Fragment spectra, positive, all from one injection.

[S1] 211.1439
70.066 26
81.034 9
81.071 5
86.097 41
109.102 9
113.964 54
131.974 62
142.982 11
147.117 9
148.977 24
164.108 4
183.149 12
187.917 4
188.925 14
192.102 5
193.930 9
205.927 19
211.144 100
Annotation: Best ion formula, uncertain: C11H19N2O2+. The spectrum may be mixed. RT = 2.4 min Collision energy 30.

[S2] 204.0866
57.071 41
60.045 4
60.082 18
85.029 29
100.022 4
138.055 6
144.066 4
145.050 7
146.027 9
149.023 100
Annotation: Best ion formula, uncertain: C8H14NO5+. Another ion of the same compound would help confirm this. The spectrum may be mixed. RT = 2.4 min Collision energy 30.

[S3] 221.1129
58.066 5 C3H8N+
72.045 6 C3H6NO+
90.056 5 C3H8NO2+
98.061 5 C5H8NO+
102.055 5 C4H8NO2+
104.107 100 C5H14NO+
116.071 5 C5H10NO2+
119.049 8
132.066 5 C5H10NO3+ (C3H7NO2 lost)
144.066 10 C6H10NO3+ (C2H7NO2 lost)
148.977 4
162.076 29 C6H12NO4+ (C2H5NO lost)
178.123 10
179.982 4
197.992 14
203.103 85 C8H15N2O4+ (H2O lost)
204.086 4
204.106 4
Annotation: Likely formula C8H16N2O5 ([M+H]+, ion C8H17N2O5+). Confidence 0.84. The spectrum may be mixed. RT = 2.4 min Collision energy 30.
Chance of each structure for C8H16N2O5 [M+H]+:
- 5-amino-2-(2,3-dihydroxypropylamino)-5-oxopentanoic acid, NC(=O)CCC(NCC(O)CO)C(=O)O (0.08)
- CC(NC(CCC(N)=O)C(=O)O)C(O)O (0.06)
- none of these (0.86)

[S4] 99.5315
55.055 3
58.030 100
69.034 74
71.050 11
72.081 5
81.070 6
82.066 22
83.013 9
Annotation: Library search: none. No formula scored well. The spectrum may be mixed. RT = 2.4 min Collision energy 30.

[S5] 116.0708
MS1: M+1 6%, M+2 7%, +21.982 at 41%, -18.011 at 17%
56.966 4
59.050 4
70.066 100 C4H8N+ pyrrolinium (proline/pyrrolidine immonium)
72.045 9 C3H6NO+ (C2H4O lost)
87.045 6 C4H7O2+ (CH3N lost)
98.985 10
116.071 37 precursor
Annotation: [M+H]+ of C5H9NO2, probably Proline, O=C(O)C1CCCN1. Class: Carboxylic acids and derivatives. Confidence 0.81. RT = 2.4 min Collision energy 30.
Chance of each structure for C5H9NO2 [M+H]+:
- Proline, O=C(O)C1CCCN1 (0.81)
- none of these (0.19)

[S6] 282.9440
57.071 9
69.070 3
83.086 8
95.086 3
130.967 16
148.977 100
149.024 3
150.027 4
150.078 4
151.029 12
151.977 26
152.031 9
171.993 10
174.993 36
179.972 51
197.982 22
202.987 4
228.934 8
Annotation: Likely iron adduct ion: FeC5H9NO7S+. Confidence 0.69. RT = 2.4 min Collision energy 30.

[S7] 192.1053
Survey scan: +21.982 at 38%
60.082 20 C3H10N+
87.027 5 C4H7S+
88.040 6 C3H6NO2+
116.050 7
133.032 100 C5H9O2S+ (C3H9N lost)
133.052 5
134.035 5
134.081 16
146.027 26
148.076 8
150.027 6
160.051 7
192.103 42
Annotation: Best ion formula, uncertain: C8H18NO2S+. Confidence 0.51. RT = 2.5 min Collision energy 30.

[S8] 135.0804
55.935 9
63.007 11
71.050 9 C4H7O+ (C5H4 lost)
74.024 15
79.055 15 C6H7+ (C3H4O lost)
86.097 7
88.022 34
88.030 8
88.040 14
89.022 18
91.055 64 C7H7+ (C2H4O lost)
93.070 11 C7H9+ (C2H2O lost)
105.070 7 C8H9+ (CH2O lost)
107.050 44 C7H7O+ (C2H4 lost)
107.086 100 C8H11+ (CO lost)
118.065 10
119.049 8 C8H7O+ (CH4 lost)
135.081 30 precursor
Annotation: Likely formula C9H10O ([M+H]+, ion C9H11O+). Confidence 0.77. The spectrum may be mixed. RT = 2.5 min Collision energy 30.

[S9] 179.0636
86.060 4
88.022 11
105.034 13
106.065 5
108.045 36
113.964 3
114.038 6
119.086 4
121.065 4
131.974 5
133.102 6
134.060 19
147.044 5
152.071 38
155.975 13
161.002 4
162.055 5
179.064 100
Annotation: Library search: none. No formula scored well. Small ions: 119.086 C9H11+, 106.065 C7H8N+. The spectrum may be mixed. RT = 2.5 min Collision energy 30.

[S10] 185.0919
70.066 22 C4H8N+
84.045 21 C4H6NO+
84.960 41
85.029 21 C4H5O2+
98.061 29 C5H8NO+ (C3H5NO2 lost)
114.956 30
116.972 25
117.980 63
126.055 63 C6H8NO2+ (C2H5NO lost)
132.967 35
137.071 22 C7H9N2O+ (CH4O2 lost)
138.055 49 C7H8NO2+ (CH5NO lost)
140.071 65 C7H10NO2+ (CH3NO lost)
144.066 47 C6H10NO3+ (C2H3N lost)
149.071 69 C8H9N2O+ (2 H2O lost)
161.969 22
167.081 58 C8H11N2O2+ (H2O lost)
185.092 100 precursor
Annotation: Best ion formula, uncertain: C8H13N2O3+. Confidence 0.77. The spectrum may be mixed. RT = 2.5 min Collision energy 30.

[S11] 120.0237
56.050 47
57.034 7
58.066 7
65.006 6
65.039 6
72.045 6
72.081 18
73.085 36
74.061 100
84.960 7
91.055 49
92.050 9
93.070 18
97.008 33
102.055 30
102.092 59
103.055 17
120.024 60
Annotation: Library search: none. No formula scored well. Small ions: 72.045 C3H6NO+. The spectrum may be mixed. RT = 2.5 min Collision energy 30.

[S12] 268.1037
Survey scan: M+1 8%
136.062 100 C5H6N5+
Annotation: Likely Adenosine, Nc1ncnc2c1ncn2C1OC(CO)C(O)C1O or a close isomer (C10H13N5O4, [M+H]+). Confidence 0.70. RT = 2.5 min Collision energy 30.
Chance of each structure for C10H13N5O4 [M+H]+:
- Adenosine, Nc1ncnc2c1ncn2C1OC(CO)C(O)C1O (0.26)
- 5-[(6-aminopurin-9-yl)methyl]oxolane-2,3,4-triol, Nc1ncnc2c1ncn2CC1OC(O)C(O)C1O (0.04)
- none of these (0.70)

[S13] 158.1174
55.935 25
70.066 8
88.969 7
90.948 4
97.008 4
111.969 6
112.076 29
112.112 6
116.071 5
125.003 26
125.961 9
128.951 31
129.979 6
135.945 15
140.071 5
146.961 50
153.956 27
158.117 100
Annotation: Likely formula C8H15NO2 ([M+H]+, ion C8H16NO2+). The spectrum may be mixed. RT = 2.5 min Collision energy 30.

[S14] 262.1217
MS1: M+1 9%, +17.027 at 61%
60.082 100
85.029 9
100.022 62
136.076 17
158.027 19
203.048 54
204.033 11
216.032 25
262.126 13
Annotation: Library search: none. No formula scored well. Precursor loses C3H9N to 203.048. Small ions: 136.076 C8H10NO+. Often a marker: 136.076 (tyrosine immonium); isomers are possible. RT = 2.5 min Collision energy 30.

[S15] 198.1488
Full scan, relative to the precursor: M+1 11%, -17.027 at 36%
55.055 9 C4H7+
58.066 10 C3H8N+
69.071 100 C5H9+
71.050 10 C4H7O+
72.081 3
74.097 37 C4H12N+
83.086 7 C6H11+
100.076 25 C5H10NO+ (C6H10O lost)
111.117 97 C8H15+ (C3H5NO2 lost)
126.955 3
140.143 8 C9H18N+ (C2H2O2 lost)
152.071 4
153.102 3
163.087 4
181.098 6
198.149 100 precursor
Annotation: Best ion formula, uncertain: C11H20NO2+. Confidence 0.63. RT = 2.5 min Collision energy 30.

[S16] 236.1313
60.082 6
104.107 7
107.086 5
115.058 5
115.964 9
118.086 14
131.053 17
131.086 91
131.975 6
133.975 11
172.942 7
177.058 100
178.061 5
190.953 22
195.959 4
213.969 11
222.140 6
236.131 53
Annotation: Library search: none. Candidate ion formulas, none certain: C10H22NO3S+ (score 0.71, explains 55%). Top candidate: [M+H]+ of C10H21NO3S. Under C10H22NO3S+: fragments: 177.058 C7H13O3S+, 131.086 C10H11+, 131.053 C6H11OS+, 118.086 C5H12NO2+, 115.058 C6H11S+, 107.086 C8H11+, 104.107 C5H14NO+, 60.082 C3H10N+. Precursor loses C3H9N to 177.058. RT = 2.5 min Collision energy 30.

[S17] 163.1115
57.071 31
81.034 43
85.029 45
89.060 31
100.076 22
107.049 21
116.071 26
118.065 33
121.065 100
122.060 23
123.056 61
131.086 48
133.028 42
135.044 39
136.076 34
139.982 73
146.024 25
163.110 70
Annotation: Likely formula C11H14O ([M+H]+, ion C11H15O+). The spectrum may be mixed. RT = 2.5 min Collision energy 30.

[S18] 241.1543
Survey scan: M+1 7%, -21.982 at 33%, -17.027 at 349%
57.071 1 C4H9+
58.066 1 C3H8N+
69.070 1 C5H9+
71.086 1 C5H11+
81.070 1 C6H9+
83.086 1 C6H11+
84.045 1 C4H6NO+
84.081 1 C5H10N+
86.097 1 C5H12N+
95.086 1 C7H11+
97.102 1 C7H13+
128.106 1 C7H14NO+
135.117 1 C10H15+
194.082 1
196.097 1 C10H14NO3+ (C2H7N lost)
198.149 3 C11H20NO2+ (HNCO lost)
225.042 1
241.155 100 precursor
Annotation: Best ion formula, uncertain: C12H21N2O3+. Confidence 0.79. RT = 2.6 min Collision energy 30.

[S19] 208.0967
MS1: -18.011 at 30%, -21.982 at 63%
57.071 80 C4H9+
70.066 27 C4H8N+
95.086 32 C7H11+
105.070 39 C8H9+
109.102 34 C8H13+ (C3HNO3 lost)
120.081 100 C8H10N+ (C3H4O3 lost)
123.080 67 C8H11O+ (C3H3NO2 lost)
133.101 33 C10H13+ (CHNO3 lost)
134.096 27 C9H12N+ (C2H2O3 lost)
147.116 30
149.060 27 C9H9O2+ (C2H5NO lost)
150.027 26
151.029 90
162.091 96 C10H12NO+ (CH2O2 lost)
166.086 26 C9H12NO2+ (C2H2O lost)
181.098 88
184.970 76
208.097 72 precursor
Annotation: Likely N-acetylphenylalanine, CC(=O)NC(Cc1ccccc1)C(=O)O or a close isomer (C11H13NO3, [M+H]+). Confidence 0.81. RT = 2.6 min Collision energy 30.
Chance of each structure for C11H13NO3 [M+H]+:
- N-acetylphenylalanine, CC(=O)NC(Cc1ccccc1)C(=O)O (0.46)
- none of these (0.54)

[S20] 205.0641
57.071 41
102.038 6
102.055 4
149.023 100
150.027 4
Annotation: Best ion formula, uncertain: C7H13N2O3S+. This spectrum alone may not be enough to confirm it. Some main peaks are unassigned, so the spectrum may be mixed. The spectrum may be mixed. RT = 2.6 min Collision energy 30.

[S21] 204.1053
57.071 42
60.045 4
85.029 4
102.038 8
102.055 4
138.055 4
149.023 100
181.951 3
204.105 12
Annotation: Best ion formula, uncertain: C9H18NO2S+. This spectrum alone may not be enough to confirm it. Some main peaks are unassigned, so the spectrum may be mixed. The spectrum may be mixed. RT = 2.6 min Collision energy 30.

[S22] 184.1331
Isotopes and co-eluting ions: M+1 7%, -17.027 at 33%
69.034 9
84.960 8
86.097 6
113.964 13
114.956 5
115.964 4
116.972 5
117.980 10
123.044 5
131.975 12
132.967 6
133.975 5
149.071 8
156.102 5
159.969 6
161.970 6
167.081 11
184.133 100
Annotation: Best ion formula, uncertain: C10H18NO2+. This spectrum alone may not be enough to confirm it. RT = 2.6 min Collision energy 30.

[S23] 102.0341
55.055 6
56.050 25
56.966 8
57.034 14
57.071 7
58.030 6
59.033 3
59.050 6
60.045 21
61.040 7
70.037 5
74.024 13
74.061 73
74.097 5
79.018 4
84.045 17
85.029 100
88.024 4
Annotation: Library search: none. No formula scored well. The spectrum may be mixed. RT = 2.7 min Collision energy 30.

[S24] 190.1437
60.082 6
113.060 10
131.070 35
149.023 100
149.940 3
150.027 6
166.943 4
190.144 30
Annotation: Best ion formula, uncertain: C9H20NO3+. Some main peaks are unassigned, so the spectrum may be mixed. The spectrum may be mixed. RT = 2.7 min Collision energy 30.

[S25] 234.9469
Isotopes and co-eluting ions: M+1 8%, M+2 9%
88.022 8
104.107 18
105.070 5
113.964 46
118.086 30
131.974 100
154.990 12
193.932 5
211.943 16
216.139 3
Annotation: Likely inorganic or metal-containing ion. Confidence 0.80. RT = 2.7 min Collision energy 30.

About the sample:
Species: Mus musculus
Instrument: Thermo Q Exactive Orbitrap
Method: positive mode
Treatment: unilateral ischemia-reperfusion (UIR)
Strain: C57BL/6
Time: day 21 after surgery
Material: kidney
Run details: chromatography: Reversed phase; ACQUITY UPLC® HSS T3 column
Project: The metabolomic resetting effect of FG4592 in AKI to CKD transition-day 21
